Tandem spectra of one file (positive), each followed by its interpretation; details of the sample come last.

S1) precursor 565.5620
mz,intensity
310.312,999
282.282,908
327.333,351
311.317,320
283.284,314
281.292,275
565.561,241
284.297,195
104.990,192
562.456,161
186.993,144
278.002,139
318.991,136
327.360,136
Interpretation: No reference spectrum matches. Ranked ion formulas (unconfirmed): C36H73N2O2+ (score 0.17, explains 68%). It comes off at 9.4 min.

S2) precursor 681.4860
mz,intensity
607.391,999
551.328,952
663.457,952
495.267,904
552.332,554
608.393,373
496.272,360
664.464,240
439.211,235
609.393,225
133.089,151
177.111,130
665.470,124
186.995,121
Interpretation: Ion formula probably C42H67NO4P+. The selected precursor is its M+1 isotope peak. Estimated probability 0.80. It comes off at 9.8 min.

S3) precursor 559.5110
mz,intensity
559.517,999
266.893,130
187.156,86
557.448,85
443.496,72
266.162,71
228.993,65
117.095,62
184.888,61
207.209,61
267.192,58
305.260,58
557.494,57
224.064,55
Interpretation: Ion formula probably C34H68N2NaO2+. This ion alone may not settle the call. It comes off at 9.9 min.

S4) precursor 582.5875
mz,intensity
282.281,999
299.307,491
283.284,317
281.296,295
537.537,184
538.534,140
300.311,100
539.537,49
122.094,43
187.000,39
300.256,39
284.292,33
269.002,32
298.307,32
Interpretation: Ion formula probably C36H76N3O2+. Estimated probability 0.70. It comes off at 10.1 min.
Chance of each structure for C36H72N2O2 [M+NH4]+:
- 48% N-[2-(hexadecanoylamino)ethyl]octadecanamide, CCCCCCCCCCCCCCCCCC(=O)NCCNC(=O)CCCCCCCCCCCCCCC
- 52% other
Peak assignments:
- 281.296 = C18H37N2+
- 282.281 = C18H36NO+
- 299.307 = C18H39N2O+
- 537.537 = C34H69N2O2+
- 538.534 = C33H68N3O2+

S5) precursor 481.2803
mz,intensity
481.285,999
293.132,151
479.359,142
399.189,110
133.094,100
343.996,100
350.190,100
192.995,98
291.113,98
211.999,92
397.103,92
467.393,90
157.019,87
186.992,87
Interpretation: Ion formula probably C30H38N2NaO2+. This ion alone may not settle the call. It comes off at 10.1 min.

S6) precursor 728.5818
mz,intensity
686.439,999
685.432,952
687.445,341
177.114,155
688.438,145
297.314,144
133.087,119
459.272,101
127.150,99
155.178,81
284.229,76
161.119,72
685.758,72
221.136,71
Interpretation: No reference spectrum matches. No formula scored well. Fragments with one fitting formula: 155.178 C11H23+, 127.150 C9H19+. It comes off at 10.1 min.

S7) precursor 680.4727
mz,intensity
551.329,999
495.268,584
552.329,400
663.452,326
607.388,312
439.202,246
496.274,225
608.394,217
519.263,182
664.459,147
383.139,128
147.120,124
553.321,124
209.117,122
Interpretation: Ion formula probably C42H67NO4P+. Likely class: Organic phosphoric acids and derivatives. A better scan would help confirm this. Estimated probability 0.84. It comes off at 10.2 min.
Peak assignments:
- 383.139 = C22H24O4P+
- 439.202 = C26H32O4P+
- 495.268 = C30H40O4P+
- 551.329 = C34H48O4P+
- 552.329 = C33H47NO4P+
- 607.388 = C38H56O4P+
- 663.452 = C42H64O4P+

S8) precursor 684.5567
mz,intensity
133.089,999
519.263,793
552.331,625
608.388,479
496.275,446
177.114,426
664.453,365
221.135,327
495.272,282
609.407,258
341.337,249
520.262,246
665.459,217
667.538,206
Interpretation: Ion formula probably C36H78NO10+. This spectrum alone may not be enough to confirm it. Much of the strong signal is not assigned to this ion. It comes off at 10.2 min.

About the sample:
Mass spectrometer: impact
Material: sea surface water
Method: injection 20 uL
Extract: carbon solid-phase filter
Study: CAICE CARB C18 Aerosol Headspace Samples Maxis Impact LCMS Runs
Keywords: CAICE
Repository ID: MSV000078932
